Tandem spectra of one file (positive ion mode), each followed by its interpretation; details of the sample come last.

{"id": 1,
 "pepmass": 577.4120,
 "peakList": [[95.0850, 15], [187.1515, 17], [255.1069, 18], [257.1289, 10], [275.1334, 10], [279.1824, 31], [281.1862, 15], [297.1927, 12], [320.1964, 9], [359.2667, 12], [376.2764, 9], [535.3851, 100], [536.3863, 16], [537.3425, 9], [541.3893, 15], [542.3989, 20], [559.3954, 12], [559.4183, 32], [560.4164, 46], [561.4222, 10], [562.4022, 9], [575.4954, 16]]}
Neutral losses: 2 H2O to 541.3893. Low-mass fragments fit 95.0850 C7H11+. tR 436 s.

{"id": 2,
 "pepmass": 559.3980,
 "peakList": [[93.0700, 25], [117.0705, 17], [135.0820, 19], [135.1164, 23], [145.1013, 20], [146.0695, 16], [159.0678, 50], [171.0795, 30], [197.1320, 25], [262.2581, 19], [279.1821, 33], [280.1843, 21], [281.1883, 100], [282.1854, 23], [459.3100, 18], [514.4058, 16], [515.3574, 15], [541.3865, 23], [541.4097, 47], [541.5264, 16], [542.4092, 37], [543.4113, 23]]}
Neutral losses: H2O to 541.3865. Low-mass fragments fit 145.1013 C11H13+, 135.1164 C10H15+, 117.0705 C9H9+, 93.0700 C7H9+. tR 436 s.

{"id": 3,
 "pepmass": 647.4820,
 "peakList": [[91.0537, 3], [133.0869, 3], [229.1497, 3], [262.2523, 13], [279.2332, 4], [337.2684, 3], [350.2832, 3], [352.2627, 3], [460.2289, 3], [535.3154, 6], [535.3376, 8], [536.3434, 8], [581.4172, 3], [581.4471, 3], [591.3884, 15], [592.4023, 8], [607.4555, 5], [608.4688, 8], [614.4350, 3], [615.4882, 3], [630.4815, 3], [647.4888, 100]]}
Low-mass fragments fit 133.0869 C6H13O3+, 91.0537 C7H7+. tR 437 s.

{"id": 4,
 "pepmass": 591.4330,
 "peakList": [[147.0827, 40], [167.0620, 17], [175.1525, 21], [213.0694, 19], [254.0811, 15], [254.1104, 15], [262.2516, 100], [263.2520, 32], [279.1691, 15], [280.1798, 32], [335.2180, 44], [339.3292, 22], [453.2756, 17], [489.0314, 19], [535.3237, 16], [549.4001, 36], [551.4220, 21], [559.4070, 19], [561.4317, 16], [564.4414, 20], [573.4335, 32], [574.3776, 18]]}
Neutral losses: CH4O to 559.4070. tR 438 s.

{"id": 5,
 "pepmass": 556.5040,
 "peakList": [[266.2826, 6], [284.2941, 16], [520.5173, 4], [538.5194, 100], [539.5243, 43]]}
Likely inorganic or metal-containing ion. (p = 0.80). tR 439 s.

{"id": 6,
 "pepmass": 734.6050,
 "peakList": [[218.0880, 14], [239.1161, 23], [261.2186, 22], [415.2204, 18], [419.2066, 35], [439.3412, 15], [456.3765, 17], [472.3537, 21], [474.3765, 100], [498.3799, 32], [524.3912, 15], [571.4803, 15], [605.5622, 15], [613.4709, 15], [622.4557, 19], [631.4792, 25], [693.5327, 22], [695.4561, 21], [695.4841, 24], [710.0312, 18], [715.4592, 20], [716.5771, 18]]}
Neutral losses: C5H7NO3 to 605.5622. tR 439 s.

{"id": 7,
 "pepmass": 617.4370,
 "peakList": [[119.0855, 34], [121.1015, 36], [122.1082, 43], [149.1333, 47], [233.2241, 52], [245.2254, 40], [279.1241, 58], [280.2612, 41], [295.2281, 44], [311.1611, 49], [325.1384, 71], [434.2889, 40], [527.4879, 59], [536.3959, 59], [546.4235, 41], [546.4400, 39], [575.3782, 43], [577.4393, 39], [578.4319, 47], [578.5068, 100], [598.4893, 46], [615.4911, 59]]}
Low-mass fragments fit 149.1333 C11H17+, 121.1015 C9H13+, 119.0855 C9H11+. tR 440 s.

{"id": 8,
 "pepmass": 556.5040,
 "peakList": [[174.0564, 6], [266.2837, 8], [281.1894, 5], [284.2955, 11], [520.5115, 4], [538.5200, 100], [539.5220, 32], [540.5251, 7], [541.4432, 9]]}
Likely inorganic or metal-containing ion. A better scan would help confirm this. (p = 0.78). tR 440 s.

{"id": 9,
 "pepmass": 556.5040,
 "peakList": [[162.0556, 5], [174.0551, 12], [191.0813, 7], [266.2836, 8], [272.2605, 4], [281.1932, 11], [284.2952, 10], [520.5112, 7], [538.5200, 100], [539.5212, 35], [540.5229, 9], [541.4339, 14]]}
Likely inorganic or metal-containing ion. A better scan would help confirm this. (p = 0.78). tR 441 s.

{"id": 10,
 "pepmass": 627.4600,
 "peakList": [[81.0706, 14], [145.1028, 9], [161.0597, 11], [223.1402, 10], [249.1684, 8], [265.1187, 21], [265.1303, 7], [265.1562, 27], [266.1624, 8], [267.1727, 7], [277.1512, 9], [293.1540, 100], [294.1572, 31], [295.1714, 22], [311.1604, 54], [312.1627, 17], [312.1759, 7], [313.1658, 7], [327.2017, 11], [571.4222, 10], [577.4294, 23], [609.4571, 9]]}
Low-mass fragments fit 81.0706 C6H9+. tR 443 s.

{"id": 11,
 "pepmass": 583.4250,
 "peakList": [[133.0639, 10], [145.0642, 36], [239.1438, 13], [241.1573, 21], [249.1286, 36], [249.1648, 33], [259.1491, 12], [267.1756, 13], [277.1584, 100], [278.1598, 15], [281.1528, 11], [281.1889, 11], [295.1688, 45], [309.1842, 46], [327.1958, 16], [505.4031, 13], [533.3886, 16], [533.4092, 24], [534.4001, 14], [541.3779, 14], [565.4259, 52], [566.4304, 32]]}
Neutral losses: C3H6 to 541.3779. tR 443 s.

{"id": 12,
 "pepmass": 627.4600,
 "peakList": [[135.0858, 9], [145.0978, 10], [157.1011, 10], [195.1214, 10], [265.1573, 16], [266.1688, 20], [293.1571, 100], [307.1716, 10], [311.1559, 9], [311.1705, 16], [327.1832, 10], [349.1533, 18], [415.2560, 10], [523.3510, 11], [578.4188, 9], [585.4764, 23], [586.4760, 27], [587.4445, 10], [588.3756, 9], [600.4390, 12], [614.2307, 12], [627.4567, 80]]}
Low-mass fragments fit 157.1011 C12H13+, 145.0978 C6H13N2O2+. tR 444 s.

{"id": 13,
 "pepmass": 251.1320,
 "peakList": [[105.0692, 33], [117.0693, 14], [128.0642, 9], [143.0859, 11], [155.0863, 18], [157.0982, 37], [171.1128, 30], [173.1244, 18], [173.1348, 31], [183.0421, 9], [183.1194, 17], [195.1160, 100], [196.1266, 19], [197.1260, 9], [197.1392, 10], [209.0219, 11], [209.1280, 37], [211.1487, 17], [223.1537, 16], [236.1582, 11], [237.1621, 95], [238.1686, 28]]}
Low-mass fragments fit 143.0859 C11H11+. tR 444 s.

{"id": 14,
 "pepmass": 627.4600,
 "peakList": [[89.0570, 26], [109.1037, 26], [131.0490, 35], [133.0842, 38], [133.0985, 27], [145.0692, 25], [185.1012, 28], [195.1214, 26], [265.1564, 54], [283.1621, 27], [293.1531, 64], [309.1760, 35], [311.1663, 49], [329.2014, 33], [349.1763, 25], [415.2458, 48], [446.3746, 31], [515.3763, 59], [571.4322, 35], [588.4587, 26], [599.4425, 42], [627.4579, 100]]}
Ion formula probably C34H63N2O8+. The call may need more than this one scan. (p = 0.62). tR 445 s.
Peak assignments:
  627.4579 precursor
  599.4425 C33H61NO8+•
  571.4322 C31H59N2O7+ loss of C3H4O
  515.3763 C32H51O5+
  446.3746 C29H50O3+•
  415.2458 C20H35N2O7+
  329.2014 C23H25N2+
  311.1663 C20H23O3+
  293.1531 C20H21O2+
  265.1564 C14H21N2O3+
  131.0490 C9H7O+

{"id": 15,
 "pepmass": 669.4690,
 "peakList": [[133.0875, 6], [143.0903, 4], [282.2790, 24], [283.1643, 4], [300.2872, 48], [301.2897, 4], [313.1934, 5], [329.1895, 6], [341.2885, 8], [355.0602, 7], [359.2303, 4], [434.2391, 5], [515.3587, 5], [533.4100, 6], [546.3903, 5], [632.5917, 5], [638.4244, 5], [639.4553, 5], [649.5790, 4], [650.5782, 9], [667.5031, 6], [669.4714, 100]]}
Ion formula probably C36H65N2O9+. tR 445 s.

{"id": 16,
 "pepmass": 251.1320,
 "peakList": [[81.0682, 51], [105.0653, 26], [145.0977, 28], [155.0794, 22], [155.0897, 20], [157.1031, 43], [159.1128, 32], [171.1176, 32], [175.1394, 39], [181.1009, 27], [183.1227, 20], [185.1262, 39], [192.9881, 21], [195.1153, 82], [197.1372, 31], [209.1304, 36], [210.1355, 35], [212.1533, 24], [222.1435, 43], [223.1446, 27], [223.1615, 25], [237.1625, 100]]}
Low-mass fragments fit 171.1176 C13H15+. tR 445 s.

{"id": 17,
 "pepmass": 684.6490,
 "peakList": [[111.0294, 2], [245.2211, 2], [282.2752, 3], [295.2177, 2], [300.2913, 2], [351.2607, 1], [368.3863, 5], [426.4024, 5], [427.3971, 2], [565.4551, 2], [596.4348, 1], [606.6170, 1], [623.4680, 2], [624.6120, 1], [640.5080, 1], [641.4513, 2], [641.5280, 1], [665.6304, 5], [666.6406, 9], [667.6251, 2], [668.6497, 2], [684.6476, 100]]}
Ion formula probably C42H86NO5+. The call may need more than this one scan. tR 446 s.

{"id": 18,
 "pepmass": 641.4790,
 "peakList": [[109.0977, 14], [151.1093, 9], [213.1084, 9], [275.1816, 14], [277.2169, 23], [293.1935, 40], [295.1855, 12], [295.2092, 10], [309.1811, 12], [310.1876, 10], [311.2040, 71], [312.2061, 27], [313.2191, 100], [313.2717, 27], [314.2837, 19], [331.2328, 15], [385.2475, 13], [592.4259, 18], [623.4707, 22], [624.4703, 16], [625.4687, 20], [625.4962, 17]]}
The ion is C40H65O6+. A better scan would help confirm this. tR 447 s.

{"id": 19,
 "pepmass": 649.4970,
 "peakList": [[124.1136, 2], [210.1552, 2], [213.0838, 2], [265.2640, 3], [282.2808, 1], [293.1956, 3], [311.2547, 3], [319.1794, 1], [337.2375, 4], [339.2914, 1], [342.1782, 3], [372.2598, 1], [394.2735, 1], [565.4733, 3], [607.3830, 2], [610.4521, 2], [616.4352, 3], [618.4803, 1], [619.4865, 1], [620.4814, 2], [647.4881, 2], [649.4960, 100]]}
Neutral losses: CH2O to 619.4865. tR 447 s.

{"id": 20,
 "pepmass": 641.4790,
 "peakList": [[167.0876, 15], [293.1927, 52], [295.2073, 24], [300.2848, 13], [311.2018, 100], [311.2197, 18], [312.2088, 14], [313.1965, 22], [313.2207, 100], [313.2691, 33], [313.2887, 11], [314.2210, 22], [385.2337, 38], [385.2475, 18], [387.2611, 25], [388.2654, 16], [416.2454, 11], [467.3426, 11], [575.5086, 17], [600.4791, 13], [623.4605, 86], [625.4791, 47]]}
The ion is C40H65O6+. A better scan would help confirm this. tR 448 s.

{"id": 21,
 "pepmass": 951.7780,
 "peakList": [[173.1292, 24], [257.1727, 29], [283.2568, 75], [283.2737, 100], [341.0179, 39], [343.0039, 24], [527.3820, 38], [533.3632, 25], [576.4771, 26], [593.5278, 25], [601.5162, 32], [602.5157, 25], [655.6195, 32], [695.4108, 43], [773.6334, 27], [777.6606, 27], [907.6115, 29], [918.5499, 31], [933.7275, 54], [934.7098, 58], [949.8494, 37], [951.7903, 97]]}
Low-mass fragments fit 173.1292 C8H17N2O2+. tR 448 s.

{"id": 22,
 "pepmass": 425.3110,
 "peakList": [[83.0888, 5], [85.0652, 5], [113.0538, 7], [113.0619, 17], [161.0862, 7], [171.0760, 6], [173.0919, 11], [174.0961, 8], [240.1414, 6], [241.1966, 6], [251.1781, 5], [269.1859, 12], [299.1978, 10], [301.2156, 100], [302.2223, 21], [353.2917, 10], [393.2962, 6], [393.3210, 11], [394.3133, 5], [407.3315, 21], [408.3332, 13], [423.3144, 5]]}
Low-mass fragments fit 173.0919 C7H13N2O3+, 171.0760 C7H11N2O3+. tR 449 s.

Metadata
Organism: Lecanicillium psalliotae
Mass spectrometer: Xevo TQ MS
Study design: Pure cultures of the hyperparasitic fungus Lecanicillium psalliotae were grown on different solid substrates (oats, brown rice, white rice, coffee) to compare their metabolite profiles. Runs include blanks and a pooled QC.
Medium: coffee
Strain: H35
Project: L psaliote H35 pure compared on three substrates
